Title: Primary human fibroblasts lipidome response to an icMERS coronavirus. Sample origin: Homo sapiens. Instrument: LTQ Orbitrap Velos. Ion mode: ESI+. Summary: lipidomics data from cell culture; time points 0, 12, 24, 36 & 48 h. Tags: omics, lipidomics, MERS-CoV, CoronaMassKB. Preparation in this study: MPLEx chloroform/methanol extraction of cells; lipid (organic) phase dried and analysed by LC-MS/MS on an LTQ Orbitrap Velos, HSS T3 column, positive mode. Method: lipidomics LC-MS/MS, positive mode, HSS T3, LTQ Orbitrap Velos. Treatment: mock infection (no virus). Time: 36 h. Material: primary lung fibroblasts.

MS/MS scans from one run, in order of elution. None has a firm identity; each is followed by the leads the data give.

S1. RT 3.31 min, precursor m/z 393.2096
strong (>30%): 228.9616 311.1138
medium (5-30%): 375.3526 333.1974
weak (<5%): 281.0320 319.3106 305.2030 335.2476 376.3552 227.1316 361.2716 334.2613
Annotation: Tentative composition C16H34NaO9+. Another ion of the same compound would help confirm this.

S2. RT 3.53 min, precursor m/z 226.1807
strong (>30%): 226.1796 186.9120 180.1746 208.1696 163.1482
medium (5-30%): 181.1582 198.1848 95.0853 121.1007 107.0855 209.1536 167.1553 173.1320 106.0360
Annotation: Precursor loses H2O to 208.1696, CO to 198.1848, CH3NO to 181.1582, CH2O2 to 180.1746. The ion is C13H24NO2+. Confidence 1.00.

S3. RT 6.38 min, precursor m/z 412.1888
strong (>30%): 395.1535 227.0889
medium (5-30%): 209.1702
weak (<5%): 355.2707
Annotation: The ion is C21H31ClNO5+. This scan alone may not settle the call. Much of the strong signal is not assigned to this ion.

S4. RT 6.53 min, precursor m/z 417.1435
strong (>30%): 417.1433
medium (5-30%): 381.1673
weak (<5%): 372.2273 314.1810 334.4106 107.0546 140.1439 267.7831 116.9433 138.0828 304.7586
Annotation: Precursor loses HCl to 381.1673. [M+Na]+ of C21H27ClO5; best candidate, uncertain: CC(C)(c1ccc(OCC(O)CO)cc1)c1ccc(OCC(O)CCl)cc1. Likely class: Benzene and substituted derivatives. Another ion of the same compound would help confirm this. Confidence 0.67.

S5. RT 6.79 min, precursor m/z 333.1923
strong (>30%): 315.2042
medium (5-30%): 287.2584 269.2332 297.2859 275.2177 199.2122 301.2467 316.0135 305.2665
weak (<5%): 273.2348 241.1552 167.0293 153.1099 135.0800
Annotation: The ion is C17H25N4O3+. This scan alone may not settle the call. Much of the strong signal is not assigned to this ion.

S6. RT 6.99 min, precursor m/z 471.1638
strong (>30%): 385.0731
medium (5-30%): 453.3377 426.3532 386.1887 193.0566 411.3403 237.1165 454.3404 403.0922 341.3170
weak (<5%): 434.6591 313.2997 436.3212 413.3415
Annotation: Tentative composition C25H27O9+. This scan alone may not settle the call. Much of the strong signal is not assigned to this ion.

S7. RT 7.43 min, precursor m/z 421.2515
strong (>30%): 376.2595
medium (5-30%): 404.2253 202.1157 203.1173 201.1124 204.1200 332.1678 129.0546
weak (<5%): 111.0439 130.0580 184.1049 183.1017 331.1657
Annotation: Precursor loses NH3 to 404.2253. By mass alone: 129.0546 C6H9O3+. Formula: undetermined. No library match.

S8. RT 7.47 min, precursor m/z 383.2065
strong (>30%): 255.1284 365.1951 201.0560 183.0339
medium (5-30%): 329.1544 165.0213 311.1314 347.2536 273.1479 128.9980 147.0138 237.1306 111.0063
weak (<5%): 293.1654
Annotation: Precursor loses H2O to 365.1951. Tentative composition C20H31O7+. This scan alone may not settle the call. Much of the strong signal is not assigned to this ion.

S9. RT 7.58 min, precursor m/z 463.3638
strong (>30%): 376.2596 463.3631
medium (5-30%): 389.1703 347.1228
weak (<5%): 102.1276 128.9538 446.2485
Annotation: Candidate ion formulas, none certain: C26H47N4O3+, score 0.22. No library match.

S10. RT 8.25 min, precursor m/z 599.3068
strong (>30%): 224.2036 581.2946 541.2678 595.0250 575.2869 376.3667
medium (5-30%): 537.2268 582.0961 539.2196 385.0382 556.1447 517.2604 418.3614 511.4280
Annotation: Tentative composition C31H43N4O8+. Another ion of the same compound would help confirm this. Much of the strong signal is not assigned to this ion.

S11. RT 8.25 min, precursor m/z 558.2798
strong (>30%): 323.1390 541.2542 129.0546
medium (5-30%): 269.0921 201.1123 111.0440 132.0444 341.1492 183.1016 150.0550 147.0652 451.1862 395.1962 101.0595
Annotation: Precursor loses NH3 to 541.2542. Fragments: 541.2542 C29H37N2O8+, 323.1390 C19H19N2O3+. C29H40N3O8+; most likely C29H36N2O8 as [M+NH4]+. No structure assigned. Confidence 0.80.

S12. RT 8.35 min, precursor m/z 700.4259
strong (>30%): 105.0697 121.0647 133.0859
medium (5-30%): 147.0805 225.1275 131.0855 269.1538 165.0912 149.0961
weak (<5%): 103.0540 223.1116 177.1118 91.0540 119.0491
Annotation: C36H62NO12+; most likely C36H58O12 as [M+NH4]+. No structure assigned. This scan alone may not settle the call. Confidence 0.82.

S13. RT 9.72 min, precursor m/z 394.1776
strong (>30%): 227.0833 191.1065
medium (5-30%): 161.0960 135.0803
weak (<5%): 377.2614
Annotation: [M+NH4]+ of C21H25ClO4, probably Bisphenol A (3-chloro-2-hydroxypropyl) glycidyl ether, CC(C)(c1ccc(OCC(O)CCl)cc1)c1ccc(OCC2CO2)cc1. Confidence 0.83.
Chance of each structure for C21H25ClO4 [M+NH4]+: Bisphenol A (3-chloro-2-hydroxypropyl) glycidyl ether, CC(C)(c1ccc(OCC(O)CCl)cc1)c1ccc(OCC2CO2)cc1 (0.83); CC(C)(c1ccc(OCC(Cl)CO)cc1)c1ccc(OCC2CO2)cc1 (0.03); none of these (0.14)

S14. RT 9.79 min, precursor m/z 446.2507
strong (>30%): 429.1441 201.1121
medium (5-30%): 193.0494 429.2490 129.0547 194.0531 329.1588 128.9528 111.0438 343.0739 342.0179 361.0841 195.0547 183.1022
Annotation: By mass alone: 129.0547 C6H9O3+, 111.0438 C6H7O2+. Formula: undetermined. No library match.

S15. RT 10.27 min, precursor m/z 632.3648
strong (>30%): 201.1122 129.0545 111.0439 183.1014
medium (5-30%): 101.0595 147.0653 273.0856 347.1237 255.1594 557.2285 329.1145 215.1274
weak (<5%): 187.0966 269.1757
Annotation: By mass alone: 147.0653 C6H11O4+, 129.0545 C6H9O3+, 111.0439 C6H7O2+, 101.0595 C5H9O2+. Formula: undetermined. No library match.
